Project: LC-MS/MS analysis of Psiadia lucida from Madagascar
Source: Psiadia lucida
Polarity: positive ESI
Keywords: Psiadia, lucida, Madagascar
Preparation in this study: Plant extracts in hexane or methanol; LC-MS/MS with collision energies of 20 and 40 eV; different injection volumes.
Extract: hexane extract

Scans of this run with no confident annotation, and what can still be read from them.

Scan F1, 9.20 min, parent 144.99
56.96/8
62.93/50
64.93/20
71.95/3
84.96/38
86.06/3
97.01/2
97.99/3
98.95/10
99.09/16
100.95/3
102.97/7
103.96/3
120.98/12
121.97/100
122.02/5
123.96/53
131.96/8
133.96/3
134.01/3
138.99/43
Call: Reads as inorganic or metal-containing ion. Estimated probability 0.80.

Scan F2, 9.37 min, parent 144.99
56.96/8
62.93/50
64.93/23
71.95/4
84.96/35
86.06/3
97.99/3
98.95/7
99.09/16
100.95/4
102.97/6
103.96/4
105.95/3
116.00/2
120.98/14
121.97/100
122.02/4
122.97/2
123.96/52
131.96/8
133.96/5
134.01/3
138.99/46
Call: Reads as inorganic or metal-containing ion. Estimated probability 0.80.

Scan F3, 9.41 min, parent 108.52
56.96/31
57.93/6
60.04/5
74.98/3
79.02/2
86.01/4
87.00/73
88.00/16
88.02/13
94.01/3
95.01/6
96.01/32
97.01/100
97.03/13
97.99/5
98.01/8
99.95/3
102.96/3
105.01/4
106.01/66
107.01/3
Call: Reads as inorganic or metal-containing ion. This scan alone may not settle the call. Estimated probability 0.64.

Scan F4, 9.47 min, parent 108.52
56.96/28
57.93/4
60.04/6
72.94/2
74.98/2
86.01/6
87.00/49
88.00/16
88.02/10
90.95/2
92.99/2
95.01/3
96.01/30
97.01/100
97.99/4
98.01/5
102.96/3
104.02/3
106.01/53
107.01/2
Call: Reads as inorganic or metal-containing ion. This scan alone may not settle the call. Estimated probability 0.72.

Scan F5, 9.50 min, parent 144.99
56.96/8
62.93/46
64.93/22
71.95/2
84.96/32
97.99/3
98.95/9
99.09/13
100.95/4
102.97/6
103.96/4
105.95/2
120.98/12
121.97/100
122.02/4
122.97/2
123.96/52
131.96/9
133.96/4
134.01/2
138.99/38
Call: Reads as inorganic or metal-containing ion. Estimated probability 0.80.

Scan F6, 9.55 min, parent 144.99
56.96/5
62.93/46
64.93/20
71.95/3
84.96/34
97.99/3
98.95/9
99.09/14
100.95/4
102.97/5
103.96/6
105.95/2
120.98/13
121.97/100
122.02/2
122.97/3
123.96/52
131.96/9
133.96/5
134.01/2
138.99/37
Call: Reads as inorganic or metal-containing ion. This scan alone may not settle the call. Estimated probability 0.78.

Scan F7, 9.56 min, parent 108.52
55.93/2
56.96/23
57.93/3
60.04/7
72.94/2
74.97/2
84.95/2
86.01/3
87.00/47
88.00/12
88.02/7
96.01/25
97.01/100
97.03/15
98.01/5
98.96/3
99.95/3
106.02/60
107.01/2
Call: Reads as inorganic or metal-containing ion. This scan alone may not settle the call. Estimated probability 0.77.

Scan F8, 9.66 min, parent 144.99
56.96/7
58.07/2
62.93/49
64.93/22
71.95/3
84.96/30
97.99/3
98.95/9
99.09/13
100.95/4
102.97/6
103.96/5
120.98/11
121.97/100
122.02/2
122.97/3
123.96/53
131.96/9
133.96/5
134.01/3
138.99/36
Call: Reads as inorganic or metal-containing ion. Estimated probability 0.80.

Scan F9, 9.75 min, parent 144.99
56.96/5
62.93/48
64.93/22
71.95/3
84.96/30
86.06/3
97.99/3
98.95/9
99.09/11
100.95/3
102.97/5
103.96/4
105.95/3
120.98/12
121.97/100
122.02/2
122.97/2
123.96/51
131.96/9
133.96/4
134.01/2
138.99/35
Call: Reads as inorganic or metal-containing ion. This scan alone may not settle the call. Estimated probability 0.78.

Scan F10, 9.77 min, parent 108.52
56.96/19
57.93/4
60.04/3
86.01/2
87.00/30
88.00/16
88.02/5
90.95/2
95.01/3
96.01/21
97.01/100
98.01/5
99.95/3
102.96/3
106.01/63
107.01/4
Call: Reads as inorganic or metal-containing ion. This scan alone may not settle the call. Estimated probability 0.76.

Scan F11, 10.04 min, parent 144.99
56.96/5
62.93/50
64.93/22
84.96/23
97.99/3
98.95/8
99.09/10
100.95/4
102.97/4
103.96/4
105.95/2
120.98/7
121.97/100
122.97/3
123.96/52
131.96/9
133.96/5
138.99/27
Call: Reads as inorganic or metal-containing ion. Estimated probability 0.80.

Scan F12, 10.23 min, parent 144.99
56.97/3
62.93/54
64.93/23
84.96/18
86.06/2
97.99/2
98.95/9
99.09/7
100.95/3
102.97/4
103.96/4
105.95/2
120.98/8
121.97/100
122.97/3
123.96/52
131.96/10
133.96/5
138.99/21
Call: Reads as inorganic or metal-containing ion. Estimated probability 0.80.

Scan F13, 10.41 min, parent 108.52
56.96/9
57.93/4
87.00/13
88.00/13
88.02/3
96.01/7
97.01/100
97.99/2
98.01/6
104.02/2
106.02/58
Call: Reads as inorganic or metal-containing ion. This scan alone may not settle the call. Estimated probability 0.71.

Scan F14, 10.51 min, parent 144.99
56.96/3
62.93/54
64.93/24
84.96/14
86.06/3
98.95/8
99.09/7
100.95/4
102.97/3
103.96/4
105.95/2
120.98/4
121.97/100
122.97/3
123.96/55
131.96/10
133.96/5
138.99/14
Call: Reads as inorganic or metal-containing ion. Estimated probability 0.80.

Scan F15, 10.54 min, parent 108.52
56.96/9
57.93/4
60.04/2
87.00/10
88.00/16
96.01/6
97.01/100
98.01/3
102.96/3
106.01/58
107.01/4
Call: Reads as inorganic or metal-containing ion. This scan alone may not settle the call. Estimated probability 0.74.

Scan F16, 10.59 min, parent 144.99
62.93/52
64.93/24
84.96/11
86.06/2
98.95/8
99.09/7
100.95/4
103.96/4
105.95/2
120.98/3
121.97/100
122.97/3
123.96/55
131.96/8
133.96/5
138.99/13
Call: Reads as inorganic or metal-containing ion. Estimated probability 0.80.
